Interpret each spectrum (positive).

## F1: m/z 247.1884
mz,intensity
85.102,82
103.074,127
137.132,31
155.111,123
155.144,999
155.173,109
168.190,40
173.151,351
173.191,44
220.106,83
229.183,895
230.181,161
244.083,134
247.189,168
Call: Ion formula C13H27O4+; adduct and structure open. A better scan would help confirm this. Much of the strong signal is not assigned to this ion. Observed at 5.0 min.

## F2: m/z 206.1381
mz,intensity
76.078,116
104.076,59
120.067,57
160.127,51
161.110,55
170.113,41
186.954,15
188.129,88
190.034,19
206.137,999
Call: Ion formula C9H20NO4+; adduct and structure open. Observed at 5.0 min.

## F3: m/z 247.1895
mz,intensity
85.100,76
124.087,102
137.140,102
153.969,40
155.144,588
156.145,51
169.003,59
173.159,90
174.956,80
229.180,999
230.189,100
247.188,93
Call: Tentatively the lipid MG 10:0 (C13H26O4, [M+H]+). (p = 0.68). Observed at 5.0 min.
Peak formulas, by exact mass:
  247.188 C13H27O4+ precursor
  229.180 C13H25O3+ loss of H2O
  155.144 C10H19O+ loss of C3H8O3
  85.100 C6H13+ loss of C7H14O4

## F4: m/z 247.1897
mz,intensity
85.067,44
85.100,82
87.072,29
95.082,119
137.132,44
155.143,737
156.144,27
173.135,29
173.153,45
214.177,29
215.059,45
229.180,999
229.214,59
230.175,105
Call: Tentatively the lipid MG 10:0 (C13H26O4, [M+H]+). (p = 0.63). Observed at 5.1 min.
Peak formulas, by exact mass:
  229.180 C13H25O3+ loss of H2O
  173.153 C10H21O2+ loss of C3H6O2
  155.143 C10H19O+ loss of C3H8O3
  137.132 C10H17+ loss of C3H10O4
  85.100 C6H13+ loss of C7H14O4
  85.067 C5H9O+ loss of C8H18O3

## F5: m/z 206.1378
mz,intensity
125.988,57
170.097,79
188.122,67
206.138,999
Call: Ion formula C9H20NO4+; adduct and structure open. A better scan would help confirm this. Observed at 5.2 min.

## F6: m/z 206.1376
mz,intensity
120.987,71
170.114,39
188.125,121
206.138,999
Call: Ion formula probably C9H20NO4+. Observed at 5.2 min.

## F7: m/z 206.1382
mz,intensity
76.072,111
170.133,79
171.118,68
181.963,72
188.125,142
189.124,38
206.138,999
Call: Ion formula probably C9H20NO4+. Observed at 5.2 min.

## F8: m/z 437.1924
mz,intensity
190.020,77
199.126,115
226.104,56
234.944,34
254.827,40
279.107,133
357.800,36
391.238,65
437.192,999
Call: Ion formula probably C24H30NaO6+. This ion alone may not settle the call. Observed at 5.3 min.

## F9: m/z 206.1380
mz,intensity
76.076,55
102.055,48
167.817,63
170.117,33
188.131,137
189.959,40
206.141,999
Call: Ion formula C9H20NO4+; adduct and structure open. A better scan would help confirm this. Observed at 5.3 min.

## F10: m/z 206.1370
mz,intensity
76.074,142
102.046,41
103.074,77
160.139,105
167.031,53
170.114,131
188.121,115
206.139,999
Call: Ion formula C9H20NO4+; adduct and structure open. A better scan would help confirm this. Observed at 5.4 min.

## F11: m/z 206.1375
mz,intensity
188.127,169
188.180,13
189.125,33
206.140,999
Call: Ion C9H20NO4+, likely [M+H]+ of C9H19NO4; structure open. (p = 0.78). Observed at 5.4 min.
Peak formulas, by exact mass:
  206.140 C9H20NO4+ precursor
  188.127 C9H18NO3+ loss of H2O
Possible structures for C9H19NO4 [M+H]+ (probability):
  Dexpanthenol, CC(C)(CO)C(O)C(=O)NCCCO: 30%
  CCCC(O)C1NC(CO)C(O)C1O: 3%
  2-propylazepane-3,4,5,6-tetrol, CCCC1NCC(O)C(O)C(O)C1O: 3%
  not listed: 64%

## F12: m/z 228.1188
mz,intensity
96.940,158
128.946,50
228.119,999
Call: Ion formula C9H19NNaO4+; adduct and structure open. This ion alone may not settle the call. Observed at 5.5 min.

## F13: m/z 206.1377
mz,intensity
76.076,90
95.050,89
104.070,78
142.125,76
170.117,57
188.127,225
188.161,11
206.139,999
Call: [M+H]+ of C9H19NO4; best candidate, uncertain: Dexpanthenol, CC(C)(CO)C(O)C(=O)NCCCO. (p = 0.55). Observed at 5.5 min.
Peak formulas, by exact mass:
  206.139 C9H20NO4+ precursor
  188.127 C9H18NO3+ loss of H2O
  170.117 C9H16NO2+ loss of 2 H2O
  104.070 C4H10NO2+ loss of C5H10O2
  95.050 C6H7O+ loss of C3H13NO3
  76.076 C3H10NO+ loss of C6H10O3
Possible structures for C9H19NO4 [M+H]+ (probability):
  Dexpanthenol, CC(C)(CO)C(O)C(=O)NCCCO: 55%
  CC(O)CNC(=O)C(O)C(C)(C)CO (in silico): 4%
  not listed: 41%

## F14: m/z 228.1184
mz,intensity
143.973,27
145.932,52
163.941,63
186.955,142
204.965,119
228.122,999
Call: Ion formula probably C9H19NNaO4+. This ion alone may not settle the call. Observed at 5.5 min.

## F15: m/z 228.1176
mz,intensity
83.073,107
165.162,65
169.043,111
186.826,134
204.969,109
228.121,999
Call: Ion formula C9H19NNaO4+; adduct and structure open. This ion alone may not settle the call. Observed at 5.5 min.

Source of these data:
Mass spectrometer: maXis
Study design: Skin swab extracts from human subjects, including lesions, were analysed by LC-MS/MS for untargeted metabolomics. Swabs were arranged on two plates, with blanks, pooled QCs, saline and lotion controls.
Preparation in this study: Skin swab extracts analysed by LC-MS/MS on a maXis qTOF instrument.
Run details: run type: standard; material: Jergens body product (lotion)
Title: skin swabs
MassIVE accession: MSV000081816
